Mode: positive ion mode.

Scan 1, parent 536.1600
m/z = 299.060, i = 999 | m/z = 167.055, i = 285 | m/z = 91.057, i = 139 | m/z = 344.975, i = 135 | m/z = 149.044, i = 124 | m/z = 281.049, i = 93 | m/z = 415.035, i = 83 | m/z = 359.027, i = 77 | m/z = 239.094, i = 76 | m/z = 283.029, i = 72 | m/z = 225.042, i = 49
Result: Reads as siloxane background ion. Confidence 0.95. RT = 12.0 min

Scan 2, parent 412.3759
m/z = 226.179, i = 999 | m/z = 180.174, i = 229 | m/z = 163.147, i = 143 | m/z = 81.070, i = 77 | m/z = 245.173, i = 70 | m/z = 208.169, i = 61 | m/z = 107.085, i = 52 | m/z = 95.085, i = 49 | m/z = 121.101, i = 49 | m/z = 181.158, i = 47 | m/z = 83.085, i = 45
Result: Ion C25H50NO3+, likely [M+H]+ of C25H49NO3; structure open. Confidence 0.94. RT = 12.1 min.
Fragment ions: m/z 81.070 C6H9+ | m/z 83.085 C6H11+ | m/z 95.085 C7H11+ | m/z 107.085 C8H11+ | m/z 121.101 C9H13+ | m/z 163.147 C12H19+ | m/z 180.174 C12H22N+ | m/z 181.158 C12H21O+ | m/z 208.169 C13H22NO+ | m/z 226.179 C13H24NO2+
Ranked candidates for C25H49NO3 [M+H]+: CCCCCCCCCCCCOC(=O)CCCCCCCCCCCC(N)=O (in silico) (9%) | CCCCCCCCCCCCNC(=O)CCCCCCCCCCCC(=O)O (in silico) (7%) | not listed (84%)

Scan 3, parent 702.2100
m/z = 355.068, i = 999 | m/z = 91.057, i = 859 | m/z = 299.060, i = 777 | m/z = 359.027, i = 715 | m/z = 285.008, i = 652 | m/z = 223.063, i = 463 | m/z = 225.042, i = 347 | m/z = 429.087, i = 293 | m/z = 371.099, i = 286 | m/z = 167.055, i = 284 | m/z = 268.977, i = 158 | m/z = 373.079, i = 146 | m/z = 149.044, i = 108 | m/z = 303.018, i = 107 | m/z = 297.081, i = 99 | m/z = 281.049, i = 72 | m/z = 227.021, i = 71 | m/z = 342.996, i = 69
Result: Reads as siloxane background ion. Confidence 0.95. RT = 11.9 min

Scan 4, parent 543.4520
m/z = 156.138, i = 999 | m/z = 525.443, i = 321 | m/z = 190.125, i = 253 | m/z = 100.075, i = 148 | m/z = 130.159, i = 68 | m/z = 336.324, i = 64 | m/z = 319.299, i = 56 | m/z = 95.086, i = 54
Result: Tentative composition C31H63N2O3S+. Confidence 0.60. RT = 12.1 min.
Fragment ions: m/z 95.086 C7H11+ | m/z 100.075 C5H10NO+ | m/z 130.159 C8H20N+ | m/z 156.138 C9H18NO+ | m/z 190.125 C9H20NOS+ | m/z 319.299 C22H39O+ | m/z 336.324 C22H42NO+ | m/z 525.443 C31H61N2O2S+ (loss of H2O)

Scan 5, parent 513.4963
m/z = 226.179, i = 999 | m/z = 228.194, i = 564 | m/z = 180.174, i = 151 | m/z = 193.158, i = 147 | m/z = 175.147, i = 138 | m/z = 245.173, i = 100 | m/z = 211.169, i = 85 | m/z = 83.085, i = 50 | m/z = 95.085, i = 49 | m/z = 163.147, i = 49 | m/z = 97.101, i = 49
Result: Tentative formulas, best first: C31H65N2O3+ 0.57. The first would be C31H64N2O3 as [M+H]+. If C31H65N2O3+: assigned ions: 228.194 C13H26NO2+, 226.179 C13H24NO2+, 211.169 C13H23O2+, 193.158 C13H21O+, 180.174 C12H22N+, 175.147 C13H19+, 163.147 C12H19+, 97.101 C7H13+, 95.085 C7H11+, 83.085 C6H11+. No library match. RT = 12.0 min

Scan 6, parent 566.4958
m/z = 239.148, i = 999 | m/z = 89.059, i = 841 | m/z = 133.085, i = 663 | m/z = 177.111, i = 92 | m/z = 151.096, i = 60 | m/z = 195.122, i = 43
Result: Low-mass fragments fit 151.096 C6H15O4+, 133.085 C6H13O3+, 89.059 C4H9O2+. Possible markers: 133.085 (polyethylene glycol unit), 89.059 (polyethylene glycol unit). No confident formula. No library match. RT = 11.9 min

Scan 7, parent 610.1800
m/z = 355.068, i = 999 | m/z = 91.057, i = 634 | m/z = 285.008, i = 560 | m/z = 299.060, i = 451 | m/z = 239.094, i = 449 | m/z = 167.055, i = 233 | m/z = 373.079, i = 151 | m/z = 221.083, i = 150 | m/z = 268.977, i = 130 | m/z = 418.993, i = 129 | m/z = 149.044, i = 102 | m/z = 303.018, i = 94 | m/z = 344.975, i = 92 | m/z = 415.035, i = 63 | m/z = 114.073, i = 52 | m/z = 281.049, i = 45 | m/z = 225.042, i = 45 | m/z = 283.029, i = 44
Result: Reads as siloxane background ion. Confidence 0.95. RT = 12.0 min

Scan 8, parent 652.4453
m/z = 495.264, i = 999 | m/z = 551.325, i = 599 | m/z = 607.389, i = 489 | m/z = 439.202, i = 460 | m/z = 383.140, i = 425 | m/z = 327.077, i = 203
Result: Losses from the precursor: C2H7N to 607.389. Tentative formulas, best first: C40H63NO4P+ 0.21. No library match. RT = 12.1 min

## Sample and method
Source given for the study: environmental samples
Instrument: Q Exactive
This injection: setting: Amazon rain-forest soil; method: C18 reverse phase, positive mode, Q Exactive; material: soil dissolved organic matter; extract: solid phase extraction (PPL), methanol
Data set: Soil DOM
